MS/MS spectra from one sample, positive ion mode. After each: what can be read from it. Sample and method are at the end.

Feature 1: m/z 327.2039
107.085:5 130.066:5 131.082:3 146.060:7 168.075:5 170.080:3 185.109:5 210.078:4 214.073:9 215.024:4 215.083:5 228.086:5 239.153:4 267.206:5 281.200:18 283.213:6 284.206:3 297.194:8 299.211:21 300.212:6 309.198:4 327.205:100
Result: Mass differences fit CO to 299.211, CH2O to 297.194, CO2 to 283.213, CH2O2 to 281.200. Formula: undetermined. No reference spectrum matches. Elutes at 6.5 min.

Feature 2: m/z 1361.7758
186.072:12 204.038:7 204.084:100[C8H14NO5+] 205.033:4[C7H9O7+] 205.086:5 206.088:4 325.106:4 366.140:61[C14H24NO10+] 367.136:12 368.123:3 474.472:6 492.375:4 492.469:36 493.490:10 510.459:7 510.490:12[C32H64NO3+] 528.183:8 654.479:3 654.535:8 690.211:4 818.590:4 978.598:5[C49H88NO18+]
Result: Tentative composition C64H117N2O28+. Confidence 0.64. Elutes at 7.3 min.
Candidates for C64H116N2O28 [M+H]+, with the chance of each: NOR1 d18:0/14:1, CCCCC=CCCCCCCCC(=O)NC(COC1OC(CO)C(OC2OC(CO)C(OC3OC(CO)C(O)C(OC4OC(CO)C(OC5OC(CO)C(O)C(O)C5O)C(O)C4NC(C)=O)C3O)C(O)C2O)C(O)C1O)C(O)CCCCCCCCCCCCCCC 0.07; NOR1 d18:1/14:0, CCCCCCCCCCCCCC=CC(O)C(COC1OC(CO)C(OC2OC(CO)C(OC3OC(CO)C(O)C(OC4OC(CO)C(OC5OC(CO)C(O)C(O)C5O)C(O)C4NC(C)=O)C3O)C(O)C2O)C(O)C1O)NC(=O)CCCCCCCCCCCCC 0.06; GalNAcGalGb3Cer d18:0/14:1, CCCCC=CCCCCCCCC(=O)NC(COC1OC(CO)C(OC2OC(CO)C(OC3OC(CO)C(O)C(OC4OC(CO)C(O)C(OC5OC(CO)C(O)C(O)C5NC(C)=O)C4O)C3O)C(O)C2O)C(O)C1O)C(O)CCCCCCCCCCCCCCC 0.03; other 0.84

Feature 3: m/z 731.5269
146.979:3 183.978:3 184.073:100[C5H15NO4P+] 185.080:8[C9H13O4+] 226.960:2 329.234:3 330.250:3 514.454:8 515.458:4 638.462:13 639.459:5 640.457:3 697.504:14 698.533:9 729.551:2
Result: Tentative composition C39H76N2O8P+. This ion alone may not settle the call. Confidence 0.63. Elutes at 8.0 min.

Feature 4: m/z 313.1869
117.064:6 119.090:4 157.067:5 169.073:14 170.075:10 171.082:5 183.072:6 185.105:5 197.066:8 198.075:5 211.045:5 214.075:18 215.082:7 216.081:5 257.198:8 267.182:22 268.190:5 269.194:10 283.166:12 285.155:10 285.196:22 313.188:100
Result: Mass differences fit C2H4 to 285.155, CH2O2 to 267.182. Formula: undetermined. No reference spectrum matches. Elutes at 6.2 min.

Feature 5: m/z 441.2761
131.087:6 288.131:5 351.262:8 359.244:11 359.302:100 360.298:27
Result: Formula candidates: C23H41N2O4S+ (score 0.13, explains 91%). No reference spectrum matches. Elutes at 7.1 min.

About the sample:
Source given for the study: animalia
MS platform: maXis
Preparation in this study: Bile extracts, positive mode LC-MS/MS on a Bruker maXis instrument.
Material: bile
Method: positive mode LC-MS/MS, maXis
Data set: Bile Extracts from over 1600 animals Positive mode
